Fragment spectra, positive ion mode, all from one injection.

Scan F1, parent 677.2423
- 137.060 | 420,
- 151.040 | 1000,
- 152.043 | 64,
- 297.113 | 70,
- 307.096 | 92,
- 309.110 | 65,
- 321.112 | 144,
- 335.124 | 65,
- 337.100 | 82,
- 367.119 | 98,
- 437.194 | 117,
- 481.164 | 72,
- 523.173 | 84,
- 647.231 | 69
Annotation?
Candidate ion formulas, none certain: C28H41N2O17+ 0.17. Elutes at 6.3 min.

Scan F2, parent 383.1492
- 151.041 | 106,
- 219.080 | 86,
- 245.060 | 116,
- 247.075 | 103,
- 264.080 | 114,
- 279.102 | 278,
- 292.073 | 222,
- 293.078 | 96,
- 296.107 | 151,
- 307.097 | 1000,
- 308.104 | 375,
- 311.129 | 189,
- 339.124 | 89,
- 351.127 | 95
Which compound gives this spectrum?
Ion formula probably C22H23O6+. Elutes at 6.4 min.
Assigned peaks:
- 219.080 = C16H11O+ (loss of C6H12O5)
- 247.075 = C17H11O2+ (loss of C5H12O4)
- 264.080 = C17H12O3+•
- 279.102 = C18H15O3+ (loss of C4H8O3)
- 292.073 = C18H12O4+•
- 307.097 = C19H15O4+ (loss of C3H8O2)
- 308.104 = C19H16O4+•
- 311.129 = C19H19O4+ (loss of C3H4O2)
- 339.124 = C20H19O5+ (loss of C2H4O)

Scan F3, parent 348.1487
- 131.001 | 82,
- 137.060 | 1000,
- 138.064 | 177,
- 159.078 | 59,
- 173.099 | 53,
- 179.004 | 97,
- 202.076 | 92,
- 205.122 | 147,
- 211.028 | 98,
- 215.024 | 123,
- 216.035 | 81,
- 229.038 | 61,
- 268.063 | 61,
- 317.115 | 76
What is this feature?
Reads as calcium adduct ion (CaC17H26NO4+). Elutes at 6.5 min.

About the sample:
Source given for the study: food metagenome
Instrument: maXis
Extract: ethanol extraction
Material: Spiced Jaegermeister 35.5% ABV
Beverage category: grain/grass
Method: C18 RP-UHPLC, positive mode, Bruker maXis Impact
Study: GFOP beverage
Keywords: food, beverage
Accession: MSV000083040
